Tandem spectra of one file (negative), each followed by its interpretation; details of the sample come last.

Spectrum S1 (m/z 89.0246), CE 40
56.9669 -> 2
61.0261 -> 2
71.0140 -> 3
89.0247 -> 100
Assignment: C3H5O3-; most likely C3H6O3 as [M-H]-. No structure assigned. Elutes at 22.2 min.

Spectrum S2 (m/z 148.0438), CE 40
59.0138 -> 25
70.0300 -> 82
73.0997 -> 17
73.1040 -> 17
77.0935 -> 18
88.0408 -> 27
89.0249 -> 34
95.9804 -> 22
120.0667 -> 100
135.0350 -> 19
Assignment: Tentative composition C5H10NO2S-. Much of the strong signal is not assigned to this ion. Elutes at 22.2 min.

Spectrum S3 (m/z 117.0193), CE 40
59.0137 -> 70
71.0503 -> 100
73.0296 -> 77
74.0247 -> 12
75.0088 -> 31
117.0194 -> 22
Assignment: Ion formula C4H5O4-; adduct and structure open. (p = 1.00) The spectrum may be mixed. Elutes at 22.2 min.
Assigned peaks: m/z 59.0137 C2H3O2- loss of C2H2O2 | m/z 73.0296 C3H5O2- loss of CO2 | m/z 75.0088 C2H3O3- loss of C2H2O | m/z 117.0194 precursor

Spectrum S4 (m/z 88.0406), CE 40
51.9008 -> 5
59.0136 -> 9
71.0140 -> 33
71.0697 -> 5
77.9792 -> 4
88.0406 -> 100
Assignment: Tentative composition C3H6NO2-. (p = 0.81). Elutes at 22.2 min.
Assigned peaks: m/z 59.0136 C2H3O2- loss of CH3N | m/z 71.0140 C3H3O2- loss of NH3 | m/z 88.0406 precursor

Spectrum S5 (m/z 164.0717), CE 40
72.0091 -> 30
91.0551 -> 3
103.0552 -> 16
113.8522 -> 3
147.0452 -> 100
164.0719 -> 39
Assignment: [M-H]- of C9H11NO2, probably Phenylalanine, NC(Cc1ccccc1)C(=O)O. Likely class: Carboxylic acids and derivatives. (p = 0.75). Elutes at 22.3 min.
Assigned peaks: m/z 72.0091 C2H2NO2- loss of C7H8 | m/z 103.0552 C8H7- loss of CH3NO2 | m/z 147.0452 C9H7O2- loss of NH3 | m/z 164.0719 precursor
Ranked candidates for C9H11NO2 [M-H]-: Phenylalanine, NC(Cc1ccccc1)C(=O)O (0.75) | none of these (0.25)

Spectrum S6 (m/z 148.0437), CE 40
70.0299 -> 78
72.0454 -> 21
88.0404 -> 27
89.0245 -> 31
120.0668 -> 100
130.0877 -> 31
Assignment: Tentative composition C5H10NO2S-. Much of the strong signal is not assigned to this ion. Elutes at 22.4 min.

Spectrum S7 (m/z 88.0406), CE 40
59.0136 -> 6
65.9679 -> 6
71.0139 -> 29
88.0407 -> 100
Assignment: C3H6NO2-; most likely C3H7NO2 as [M-H]-. No structure assigned. (p = 0.78). Elutes at 22.5 min.
Assigned peaks: m/z 59.0136 C2H3O2- loss of CH3N | m/z 71.0139 C3H3O2- loss of NH3 | m/z 88.0407 precursor
Ranked candidates for C3H7NO2 [M-H]-: Alanine, CC(N)C(=O)O (0.30) | none of these (0.70)

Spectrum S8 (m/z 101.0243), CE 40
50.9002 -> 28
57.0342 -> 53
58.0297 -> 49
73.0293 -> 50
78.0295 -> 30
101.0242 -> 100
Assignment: Tentatively 2-Oxobutyric acid, CCC(=O)C(=O)O or a related isomer (C4H6O3, [M-H]-). Elutes at 22.5 min.

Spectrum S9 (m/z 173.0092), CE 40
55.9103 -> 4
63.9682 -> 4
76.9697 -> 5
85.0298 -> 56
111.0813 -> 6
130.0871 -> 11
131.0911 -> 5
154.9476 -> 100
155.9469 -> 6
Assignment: Ion formula C6H5O6-; adduct and structure open. A better scan would help confirm this. Much of the strong signal is not assigned to this ion. The spectrum may be mixed. Elutes at 22.5 min.

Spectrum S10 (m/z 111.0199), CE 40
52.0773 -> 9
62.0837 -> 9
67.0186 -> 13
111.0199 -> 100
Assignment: Ion formula C4H3N2O2-; adduct and structure open. Elutes at 22.6 min.

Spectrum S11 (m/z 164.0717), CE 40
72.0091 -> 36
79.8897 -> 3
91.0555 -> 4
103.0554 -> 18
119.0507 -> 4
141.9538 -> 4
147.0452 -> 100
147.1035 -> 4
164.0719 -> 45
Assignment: [M-H]- of C9H11NO2, probably Phenylalanine, NC(Cc1ccccc1)C(=O)O. Likely class: Carboxylic acids and derivatives. (p = 0.74). Elutes at 22.7 min.
Assigned peaks: m/z 72.0091 C2H2NO2- loss of C7H8 | m/z 103.0554 C8H7- loss of CH3NO2 | m/z 119.0507 C8H7O- loss of CH3NO | m/z 147.0452 C9H7O2- loss of NH3 | m/z 164.0719 precursor
Ranked candidates for C9H11NO2 [M-H]-: Phenylalanine, NC(Cc1ccccc1)C(=O)O (0.74) | none of these (0.26)

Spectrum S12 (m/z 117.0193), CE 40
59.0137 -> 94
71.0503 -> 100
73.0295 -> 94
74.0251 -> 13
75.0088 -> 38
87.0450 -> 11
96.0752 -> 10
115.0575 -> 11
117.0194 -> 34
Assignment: Ion formula C4H5O4-; adduct and structure open. (p = 1.00) The spectrum may be mixed. Elutes at 22.7 min.
Assigned peaks: m/z 59.0137 C2H3O2- loss of C2H2O2 | m/z 73.0295 C3H5O2- loss of CO2 | m/z 75.0088 C2H3O3- loss of C2H2O | m/z 117.0194 precursor

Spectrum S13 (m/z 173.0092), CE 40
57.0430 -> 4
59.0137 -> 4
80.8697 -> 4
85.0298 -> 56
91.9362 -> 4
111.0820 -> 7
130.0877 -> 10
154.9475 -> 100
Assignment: Tentatively Aconitic acid, O=C(O)C=C(CC(=O)O)C(=O)O (C6H6O6, [M-H]-). Much of the strong signal is not assigned to this ion. The spectrum may be mixed. Elutes at 22.7 min.

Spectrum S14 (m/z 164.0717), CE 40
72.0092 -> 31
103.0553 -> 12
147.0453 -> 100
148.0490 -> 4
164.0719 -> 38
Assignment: [M-H]- of C9H11NO2, probably Phenylalanine, NC(Cc1ccccc1)C(=O)O. Likely class: Carboxylic acids and derivatives. (p = 0.75). Elutes at 22.8 min.
Assigned peaks: m/z 72.0092 C2H2NO2- loss of C7H8 | m/z 103.0553 C8H7- loss of CH3NO2 | m/z 147.0453 C9H7O2- loss of NH3 | m/z 164.0719 precursor
Ranked candidates for C9H11NO2 [M-H]-: Phenylalanine, NC(Cc1ccccc1)C(=O)O (0.75) | none of these (0.25)

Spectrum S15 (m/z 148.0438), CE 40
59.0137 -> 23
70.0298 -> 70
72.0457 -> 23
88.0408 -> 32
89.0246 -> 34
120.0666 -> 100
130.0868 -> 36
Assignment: Tentative composition C5H10NO2S-. Elutes at 22.8 min.

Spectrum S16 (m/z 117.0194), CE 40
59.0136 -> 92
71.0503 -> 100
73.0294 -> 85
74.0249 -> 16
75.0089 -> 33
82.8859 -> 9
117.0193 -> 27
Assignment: Ion formula C4H5O4-; adduct and structure open. (p = 1.00) The spectrum may be mixed. Elutes at 22.9 min.
Assigned peaks: m/z 59.0136 C2H3O2- loss of C2H2O2 | m/z 73.0294 C3H5O2- loss of CO2 | m/z 75.0089 C2H3O3- loss of C2H2O | m/z 117.0193 precursor

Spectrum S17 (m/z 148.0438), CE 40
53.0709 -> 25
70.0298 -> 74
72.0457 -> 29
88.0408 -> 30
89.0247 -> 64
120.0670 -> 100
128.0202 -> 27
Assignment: Tentative composition C5H10NO2S-. Much of the strong signal is not assigned to this ion. Elutes at 23.1 min.

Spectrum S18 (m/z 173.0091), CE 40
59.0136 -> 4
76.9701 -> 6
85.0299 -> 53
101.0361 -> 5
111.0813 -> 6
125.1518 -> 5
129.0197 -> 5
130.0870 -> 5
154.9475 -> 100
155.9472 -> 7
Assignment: Ion formula C6H5O6-; adduct and structure open. Much of the strong signal is not assigned to this ion. The spectrum may be mixed. Elutes at 23.1 min.

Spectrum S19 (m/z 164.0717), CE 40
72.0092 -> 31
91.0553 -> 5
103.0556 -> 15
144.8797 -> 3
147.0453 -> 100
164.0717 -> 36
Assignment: [M-H]- of C9H11NO2, probably Phenylalanine, NC(Cc1ccccc1)C(=O)O. Likely class: Carboxylic acids and derivatives. (p = 0.75). Elutes at 23.2 min.
Assigned peaks: m/z 72.0092 C2H2NO2- loss of C7H8 | m/z 91.0553 C7H7- (*Cc1ccccc1) | m/z 103.0556 C8H7- loss of CH3NO2 | m/z 147.0453 C9H7O2- loss of NH3 | m/z 164.0717 precursor
Ranked candidates for C9H11NO2 [M-H]-: Phenylalanine, NC(Cc1ccccc1)C(=O)O (0.75) | none of these (0.25)

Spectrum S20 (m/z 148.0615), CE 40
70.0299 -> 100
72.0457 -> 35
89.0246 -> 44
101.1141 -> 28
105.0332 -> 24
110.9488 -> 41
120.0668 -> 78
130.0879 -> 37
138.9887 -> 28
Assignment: Tentative composition C5H10NO4-. (p = 0.85) The spectrum may be mixed. Elutes at 23.2 min.
Assigned peaks: m/z 70.0299 C3H4NO- loss of C2H6O3 | m/z 72.0457 C3H6NO- loss of C2H4O3 | m/z 89.0246 C3H5O3- loss of C2H5NO | m/z 120.0668 C4H10NO3- loss of CO

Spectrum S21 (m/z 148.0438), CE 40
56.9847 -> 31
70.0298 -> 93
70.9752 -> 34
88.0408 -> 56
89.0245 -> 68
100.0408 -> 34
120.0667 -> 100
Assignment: Tentative composition C5H10NO2S-. Much of the strong signal is not assigned to this ion. Elutes at 23.3 min.

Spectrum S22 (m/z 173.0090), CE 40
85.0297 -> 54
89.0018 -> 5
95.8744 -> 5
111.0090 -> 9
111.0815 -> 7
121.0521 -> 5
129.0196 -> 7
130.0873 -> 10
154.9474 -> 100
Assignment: Tentatively Aconitic acid, O=C(O)C=C(CC(=O)O)C(=O)O (C6H6O6, [M-H]-). Much of the strong signal is not assigned to this ion. The spectrum may be mixed. Elutes at 23.3 min.

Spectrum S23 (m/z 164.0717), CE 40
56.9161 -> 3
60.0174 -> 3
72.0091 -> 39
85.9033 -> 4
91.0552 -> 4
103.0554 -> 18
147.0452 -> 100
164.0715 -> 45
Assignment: [M-H]- of C9H11NO2, probably Phenylalanine, NC(Cc1ccccc1)C(=O)O. Likely class: Carboxylic acids and derivatives. (p = 0.74). Elutes at 23.4 min.
Assigned peaks: m/z 72.0091 C2H2NO2- loss of C7H8 | m/z 103.0554 C8H7- loss of CH3NO2 | m/z 147.0452 C9H7O2- loss of NH3 | m/z 164.0715 precursor
Ranked candidates for C9H11NO2 [M-H]-: Phenylalanine, NC(Cc1ccccc1)C(=O)O (0.74) | none of these (0.26)

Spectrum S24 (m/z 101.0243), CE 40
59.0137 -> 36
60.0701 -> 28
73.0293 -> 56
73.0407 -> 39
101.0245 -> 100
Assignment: C4H5O3-; most likely C4H6O3 as [M-H]-. No structure assigned. (p = 0.83). Elutes at 23.5 min.
Assigned peaks: m/z 59.0137 C2H3O2- loss of C2H2O | m/z 73.0293 C3H5O2- loss of CO | m/z 101.0245 precursor
Ranked candidates for C4H6O3 [M-H]-: Acetic anhydride, CC(=O)OC(C)=O (0.27) | 2-Oxobutyric acid, CCC(=O)C(=O)O (0.04) | none of these (0.69)

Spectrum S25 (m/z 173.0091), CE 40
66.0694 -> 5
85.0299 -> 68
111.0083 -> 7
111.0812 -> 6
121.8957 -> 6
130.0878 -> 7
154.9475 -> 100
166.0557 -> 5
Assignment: Tentatively Aconitic acid, O=C(O)C=C(CC(=O)O)C(=O)O (C6H6O6, [M-H]-). Much of the strong signal is not assigned to this ion. The spectrum may be mixed. Elutes at 23.5 min.

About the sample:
Source: Mus musculus
Instrument: Thermo Q Exactive Orbitrap
Extract: 80% methanol
Material: T cells
Sample: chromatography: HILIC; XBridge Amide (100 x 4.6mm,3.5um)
